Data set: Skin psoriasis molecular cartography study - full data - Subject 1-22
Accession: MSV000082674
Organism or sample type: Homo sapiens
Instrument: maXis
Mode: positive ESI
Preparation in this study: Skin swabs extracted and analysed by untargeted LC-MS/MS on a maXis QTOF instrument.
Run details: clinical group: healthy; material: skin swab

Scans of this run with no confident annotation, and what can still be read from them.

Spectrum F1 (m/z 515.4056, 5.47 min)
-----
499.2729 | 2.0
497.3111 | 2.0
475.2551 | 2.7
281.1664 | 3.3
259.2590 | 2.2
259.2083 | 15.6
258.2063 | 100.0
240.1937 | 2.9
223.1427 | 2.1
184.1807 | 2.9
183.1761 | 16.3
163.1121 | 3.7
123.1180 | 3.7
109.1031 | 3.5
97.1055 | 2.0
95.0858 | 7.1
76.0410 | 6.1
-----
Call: Tentatively N-Lauroylglycine, CCCCCCCCCCCC(=O)NCC(=O)O or a related isomer (C14H27NO3, [2M+H]+). This ion alone may not settle the call.
Peaks:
  m/z 95.0858 C7H11+
  m/z 258.2063 C14H28NO3+

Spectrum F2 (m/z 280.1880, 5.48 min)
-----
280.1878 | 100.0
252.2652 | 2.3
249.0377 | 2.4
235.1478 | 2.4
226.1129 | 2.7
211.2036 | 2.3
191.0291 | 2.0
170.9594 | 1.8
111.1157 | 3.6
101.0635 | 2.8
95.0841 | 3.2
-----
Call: Composition C14H27NNaO3+; not identified further. A better scan would help confirm this.

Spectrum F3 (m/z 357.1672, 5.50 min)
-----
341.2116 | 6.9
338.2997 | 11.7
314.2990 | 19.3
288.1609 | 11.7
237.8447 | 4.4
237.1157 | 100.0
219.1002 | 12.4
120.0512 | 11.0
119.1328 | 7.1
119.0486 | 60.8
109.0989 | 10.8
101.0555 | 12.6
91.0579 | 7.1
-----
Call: Best ion formula, uncertain: C21H25O5+. A better scan would help confirm this. Much of the strong signal is not assigned to this ion.

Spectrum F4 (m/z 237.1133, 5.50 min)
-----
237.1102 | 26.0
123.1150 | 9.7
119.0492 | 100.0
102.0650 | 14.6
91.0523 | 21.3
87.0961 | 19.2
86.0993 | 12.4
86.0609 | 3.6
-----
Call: Likely formula C13H16O4 ([M+H]+, ion C13H17O4+).
Peaks:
  m/z 119.0492 C8H7O+
  m/z 237.1102 C13H17O4+ precursor

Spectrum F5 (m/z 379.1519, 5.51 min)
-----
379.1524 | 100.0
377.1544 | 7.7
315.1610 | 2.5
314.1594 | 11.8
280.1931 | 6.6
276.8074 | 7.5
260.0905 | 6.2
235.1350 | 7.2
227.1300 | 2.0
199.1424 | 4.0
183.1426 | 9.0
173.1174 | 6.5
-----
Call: Best ion formula, uncertain: C21H24NaO5+. This ion alone may not settle the call.

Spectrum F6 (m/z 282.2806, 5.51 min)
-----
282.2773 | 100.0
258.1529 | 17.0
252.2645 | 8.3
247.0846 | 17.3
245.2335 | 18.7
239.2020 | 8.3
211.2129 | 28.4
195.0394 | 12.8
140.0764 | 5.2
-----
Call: Composition C18H36NO+; not identified further. A better scan would help confirm this.

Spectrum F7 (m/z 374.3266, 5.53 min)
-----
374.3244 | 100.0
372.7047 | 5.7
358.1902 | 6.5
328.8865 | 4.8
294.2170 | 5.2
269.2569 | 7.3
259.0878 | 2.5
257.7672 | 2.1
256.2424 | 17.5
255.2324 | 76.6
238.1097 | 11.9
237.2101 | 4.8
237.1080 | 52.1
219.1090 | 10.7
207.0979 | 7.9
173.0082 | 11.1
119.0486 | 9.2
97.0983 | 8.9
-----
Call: Best ion formula, uncertain: C21H44NO4+. A better scan would help confirm this.

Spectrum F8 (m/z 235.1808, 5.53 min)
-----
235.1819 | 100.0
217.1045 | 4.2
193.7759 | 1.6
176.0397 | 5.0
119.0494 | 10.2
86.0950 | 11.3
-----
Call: Best ion formula, uncertain: C14H23N2O+. A better scan would help confirm this.

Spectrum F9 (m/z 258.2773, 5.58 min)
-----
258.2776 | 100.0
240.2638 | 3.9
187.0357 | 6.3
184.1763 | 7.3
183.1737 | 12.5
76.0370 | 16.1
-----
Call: Composition C16H36NO+; not identified further. A better scan would help confirm this.

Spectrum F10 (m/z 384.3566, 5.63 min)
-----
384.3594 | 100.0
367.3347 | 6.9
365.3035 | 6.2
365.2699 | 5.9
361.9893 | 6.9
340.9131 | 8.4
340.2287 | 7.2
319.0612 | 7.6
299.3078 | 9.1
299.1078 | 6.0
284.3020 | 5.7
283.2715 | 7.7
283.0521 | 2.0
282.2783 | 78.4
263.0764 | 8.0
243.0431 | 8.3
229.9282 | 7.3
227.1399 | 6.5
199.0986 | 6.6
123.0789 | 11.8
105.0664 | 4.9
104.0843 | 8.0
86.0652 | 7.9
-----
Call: Best ion formula, uncertain: C22H46N3O2+. A better scan would help confirm this.
Peaks:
  m/z 105.0664 C3H9N2O2+
  m/z 123.0789 C6H9N3+•
  m/z 282.2783 C18H36NO+
  m/z 384.3594 C22H46N3O2+ precursor
Possible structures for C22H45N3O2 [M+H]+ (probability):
  0.13 2-(4-aminobutanoylamino)-2-ethylhexadecanamide, CCCCCCCCCCCCCCC(CC)(NC(=O)CCCN)C(N)=O
  0.87 something else

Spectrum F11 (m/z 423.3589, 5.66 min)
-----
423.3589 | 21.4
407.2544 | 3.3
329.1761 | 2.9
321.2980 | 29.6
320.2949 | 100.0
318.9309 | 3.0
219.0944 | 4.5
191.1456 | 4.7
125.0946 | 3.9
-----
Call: Best ion formula, uncertain: C25H47N2O3+. A better scan would help confirm this.
Peaks:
  m/z 320.2949 C21H38NO+
  m/z 423.3589 C25H47N2O3+ precursor
Possible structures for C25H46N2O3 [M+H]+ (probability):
  0.28 CCCCCC=CCC=CCCCCCCCC(=O)NCCC[N+](C)(C)CC(=O)[O-]
  0.72 something else

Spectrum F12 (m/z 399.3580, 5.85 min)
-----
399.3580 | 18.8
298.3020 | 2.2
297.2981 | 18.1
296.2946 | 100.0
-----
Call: Likely pendecamaine, CCCCCCCCCCCCCCCC(=O)NCCC[N+](C)(C)CC(=O)[O-] or a close isomer (C23H46N2O3, [M+H]+).
Peaks:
  m/z 296.2946 C19H38NO+
  m/z 399.3580 C23H47N2O3+ precursor
Possible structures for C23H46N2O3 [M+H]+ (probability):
  0.80 pendecamaine, CCCCCCCCCCCCCCCC(=O)NCCC[N+](C)(C)CC(=O)[O-]
  0.20 something else

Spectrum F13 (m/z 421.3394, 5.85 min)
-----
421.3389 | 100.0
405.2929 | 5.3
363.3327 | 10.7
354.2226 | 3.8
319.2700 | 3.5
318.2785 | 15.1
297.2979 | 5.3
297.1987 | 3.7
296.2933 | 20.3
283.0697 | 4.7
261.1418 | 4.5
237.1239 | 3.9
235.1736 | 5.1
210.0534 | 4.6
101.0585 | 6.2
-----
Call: Best ion formula, uncertain: C23H46N2NaO3+.
Peaks:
  m/z 101.0585 C5H9O2+
  m/z 296.2933 C19H38NO+
  m/z 319.2700 C18H36N2NaO+
  m/z 363.3327 C21H44N2NaO+ (C2H2O2 lost)
  m/z 421.3389 C23H46N2NaO3+ precursor
Possible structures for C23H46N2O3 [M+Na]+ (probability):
  0.46 pendecamaine, CCCCCCCCCCCCCCCC(=O)NCCC[N+](C)(C)CC(=O)[O-]
  0.54 something else

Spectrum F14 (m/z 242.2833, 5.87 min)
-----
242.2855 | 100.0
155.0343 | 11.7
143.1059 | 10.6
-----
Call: Best ion formula, uncertain: C16H36N+. A better scan would help confirm this.

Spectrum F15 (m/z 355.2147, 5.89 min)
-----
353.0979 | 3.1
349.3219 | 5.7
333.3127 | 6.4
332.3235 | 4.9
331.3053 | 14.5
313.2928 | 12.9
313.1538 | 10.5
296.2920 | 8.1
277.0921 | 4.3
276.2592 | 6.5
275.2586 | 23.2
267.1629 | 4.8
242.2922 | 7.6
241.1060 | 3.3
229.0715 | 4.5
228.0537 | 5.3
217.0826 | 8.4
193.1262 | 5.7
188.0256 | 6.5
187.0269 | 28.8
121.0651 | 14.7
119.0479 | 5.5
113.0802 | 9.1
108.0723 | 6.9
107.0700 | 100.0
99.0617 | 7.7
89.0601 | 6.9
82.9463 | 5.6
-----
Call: Likely 2-(2-dodecoxyethoxy)ethyl hydrogen sulfate, CCCCCCCCCCCCOCCOCCOS(=O)(=O)O or a close isomer (C16H34O6S, [M+H]+). Class: Organic sulfuric acids and derivatives. A better scan would help confirm this.
Peaks:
  m/z 89.0601 C4H9O2+
  m/z 107.0700 C4H11O3+
  m/z 119.0479 C8H7O+
  m/z 121.0651 C8H9O+
  m/z 187.0269 C4H11O6S+
  m/z 193.1262 C9H21O2S+
  m/z 267.1629 C12H27O4S+ (C4H8O2 lost)
  m/z 275.2586 C16H35O3+ (SO3 lost)
Possible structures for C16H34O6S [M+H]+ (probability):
  0.71 2-(2-dodecoxyethoxy)ethyl hydrogen sulfate, CCCCCCCCCCCCOCCOCCOS(=O)(=O)O
  0.29 something else
